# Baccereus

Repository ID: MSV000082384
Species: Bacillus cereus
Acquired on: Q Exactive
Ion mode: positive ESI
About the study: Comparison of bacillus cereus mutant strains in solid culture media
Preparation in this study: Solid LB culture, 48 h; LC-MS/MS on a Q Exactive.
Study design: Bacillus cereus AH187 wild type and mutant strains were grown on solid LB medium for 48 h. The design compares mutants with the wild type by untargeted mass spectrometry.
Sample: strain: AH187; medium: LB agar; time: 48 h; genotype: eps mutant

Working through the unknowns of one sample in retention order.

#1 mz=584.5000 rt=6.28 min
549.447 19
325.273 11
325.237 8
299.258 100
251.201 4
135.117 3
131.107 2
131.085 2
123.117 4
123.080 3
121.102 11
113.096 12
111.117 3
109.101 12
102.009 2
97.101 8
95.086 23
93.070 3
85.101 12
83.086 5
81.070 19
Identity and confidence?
Tentative formulas, best first: C33H66N3O5+, score 0.12. Small ions: 109.101 C8H13+, 95.086 C7H11+, 81.070 C6H9+.

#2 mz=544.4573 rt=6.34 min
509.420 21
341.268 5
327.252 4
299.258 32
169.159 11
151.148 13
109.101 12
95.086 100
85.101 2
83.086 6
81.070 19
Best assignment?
Peaks explained: 509.420 C31H57O5+, 299.258 C18H35O3+, 151.148 C11H19+, 109.101 C8H13+, 95.086 C7H11+, 81.070 C6H9+. Best ion formula, uncertain: C31H62NO6+.

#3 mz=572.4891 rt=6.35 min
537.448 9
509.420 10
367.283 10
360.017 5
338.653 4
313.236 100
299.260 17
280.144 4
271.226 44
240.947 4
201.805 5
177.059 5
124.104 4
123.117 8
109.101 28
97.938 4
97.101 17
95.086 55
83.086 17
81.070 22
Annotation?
Ion formula C33H66NO6+; adduct and structure open. Class: Glycerolipids.

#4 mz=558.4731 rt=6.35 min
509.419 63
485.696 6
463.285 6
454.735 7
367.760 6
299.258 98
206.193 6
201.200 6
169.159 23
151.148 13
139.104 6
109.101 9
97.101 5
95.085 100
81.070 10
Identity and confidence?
Best ion formula, uncertain: C32H64NO6+.

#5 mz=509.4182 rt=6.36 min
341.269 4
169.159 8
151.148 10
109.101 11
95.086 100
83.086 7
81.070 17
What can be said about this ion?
Tentative formulas, best first: C29H58NaO5+, score 0.19. Small ions: 109.101 C8H13+, 95.086 C7H11+, 81.070 C6H9+.

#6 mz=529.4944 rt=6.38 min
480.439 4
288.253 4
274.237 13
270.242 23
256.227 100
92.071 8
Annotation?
Ion C31H65N2O4+, likely [M+NH4]+ of C31H61NO4; structure open.

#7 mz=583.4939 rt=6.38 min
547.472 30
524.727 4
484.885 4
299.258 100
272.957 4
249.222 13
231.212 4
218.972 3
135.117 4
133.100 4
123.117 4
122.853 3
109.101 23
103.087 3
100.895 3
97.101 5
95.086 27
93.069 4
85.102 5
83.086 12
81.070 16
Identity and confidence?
Best ion formula, uncertain: C35H67O6+.

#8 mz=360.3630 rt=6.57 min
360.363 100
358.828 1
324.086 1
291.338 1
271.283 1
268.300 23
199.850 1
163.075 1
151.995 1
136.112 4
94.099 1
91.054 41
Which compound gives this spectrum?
Likely Cetalkonium, CCCCCCCCCCCCCCCC[N+](C)(C)Cc1ccccc1 or a close isomer (C25H46N, [M]+). Class: Benzene and substituted derivatives.
Candidates for C25H46N [M]+, with the chance of each: Cetalkonium, CCCCCCCCCCCCCCCC[N+](C)(C)Cc1ccccc1, p=0.80 | not listed, p=0.20

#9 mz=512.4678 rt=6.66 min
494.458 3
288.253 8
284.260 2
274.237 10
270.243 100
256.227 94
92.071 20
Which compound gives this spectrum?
Best ion formula, uncertain: C31H62NO4+. A better scan would help confirm this.

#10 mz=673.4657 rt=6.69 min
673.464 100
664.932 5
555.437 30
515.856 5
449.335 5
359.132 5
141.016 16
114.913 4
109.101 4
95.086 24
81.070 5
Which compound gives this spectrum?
Ion C38H66NaO8+, likely [M+Na]+ of C38H66O8; structure open.

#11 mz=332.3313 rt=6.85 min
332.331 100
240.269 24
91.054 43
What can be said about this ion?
[M]+ of C23H42N; a weak lead is Benzyl-dimethyl-tetradecylammonium, CCCCCCCCCCCCCC[N+](C)(C)Cc1ccccc1 or something close to it. Class: Benzene and substituted derivatives.
Candidates, with the chance of each: Benzyl-dimethyl-tetradecylammonium, CCCCCCCCCCCCCC[N+](C)(C)Cc1ccccc1 as [M]+, p=0.60 | N-benzylhexadecan-1-amine, CCCCCCCCCCCCCCCCNCc1ccccc1 as [M+H]+, p=0.04 | Piptamine(antibiotic), CCCCCCCCCCCCCCCN(C)Cc1ccccc1 as [M+H]+, p=0.03 | not listed, p=0.33

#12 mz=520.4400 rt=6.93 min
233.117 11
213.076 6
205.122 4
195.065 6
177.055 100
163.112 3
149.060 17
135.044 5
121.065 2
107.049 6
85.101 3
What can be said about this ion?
Tentative formulas, best first: C29H62NO4S+, score 0.54. Top candidate: [M+H]+ of C29H61NO4S. Small ions: 107.049 C7H7O+.

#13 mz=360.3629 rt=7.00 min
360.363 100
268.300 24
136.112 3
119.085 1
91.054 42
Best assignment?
Likely Cetalkonium, CCCCCCCCCCCCCCCC[N+](C)(C)Cc1ccccc1 or a close isomer (C25H46N, [M]+). Class: Benzene and substituted derivatives.
Candidates for C25H46N [M]+, with the chance of each: Cetalkonium, CCCCCCCCCCCCCCCC[N+](C)(C)Cc1ccccc1, p=0.81 | not listed, p=0.19

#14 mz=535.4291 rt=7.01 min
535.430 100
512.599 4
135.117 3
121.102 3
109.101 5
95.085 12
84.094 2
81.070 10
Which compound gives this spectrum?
Tentative formulas, best first: C40H55+, score 0.57. If C40H55+: fragment formulas: 135.117 C10H15+, 121.102 C9H13+, 109.101 C8H13+, 95.085 C7H11+, 81.070 C6H9+.

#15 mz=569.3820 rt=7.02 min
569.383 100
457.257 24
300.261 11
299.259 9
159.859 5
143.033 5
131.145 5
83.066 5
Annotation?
Best ion formula, uncertain: C33H54NaO6+.
Candidates for C33H54O6 [M+Na]+, with the chance of each: Tris(2-ethylhexyl)trimellitate, CCCCC(CC)COC(=O)c1ccc(C(=O)OCC(CC)CCCC)c(C(=O)OCC(CC)CCCC)c1, p=0.20 | trioctyl benzene-1,2,4-tricarboxylate, CCCCCCCCOC(=O)c1ccc(C(=O)OCCCCCCCC)c(C(=O)OCCCCCCCC)c1, p=0.10 | trioctan-2-yl benzene-1,2,4-tricarboxylate, CCCCCCC(C)OC(=O)c1ccc(C(=O)OC(C)CCCCCC)c(C(=O)OC(C)CCCCCC)c1, p=0.10 | tris(6-methylheptyl) benzene-1,2,4-tricarboxylate, CC(C)CCCCCOC(=O)c1ccc(C(=O)OCCCCCC(C)C)c(C(=O)OCCCCCC(C)C)c1, p=0.03 | not listed, p=0.57

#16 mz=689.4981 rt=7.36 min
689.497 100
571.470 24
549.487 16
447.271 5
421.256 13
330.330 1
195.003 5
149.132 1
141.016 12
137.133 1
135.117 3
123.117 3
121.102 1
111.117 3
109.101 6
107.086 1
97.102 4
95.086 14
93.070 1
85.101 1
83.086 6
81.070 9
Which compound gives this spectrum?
Peaks explained: 421.256 C22H38NaO6+, 95.086 C7H11+. Best ion formula, uncertain: C39H70NaO8+.

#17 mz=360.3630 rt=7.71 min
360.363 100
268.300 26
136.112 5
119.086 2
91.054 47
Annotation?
Fragments: 268.300 C18H38N+, 136.112 C9H14N+, 119.086 C9H11+, 91.054 C7H7+. Likely Cetalkonium, CCCCCCCCCCCCCCCC[N+](C)(C)Cc1ccccc1 or a close isomer (C25H46N, [M]+). Class: Benzene and substituted derivatives.
Candidates for C25H46N [M]+, with the chance of each: Cetalkonium, CCCCCCCCCCCCCCCC[N+](C)(C)Cc1ccccc1, p=0.81 | not listed, p=0.19
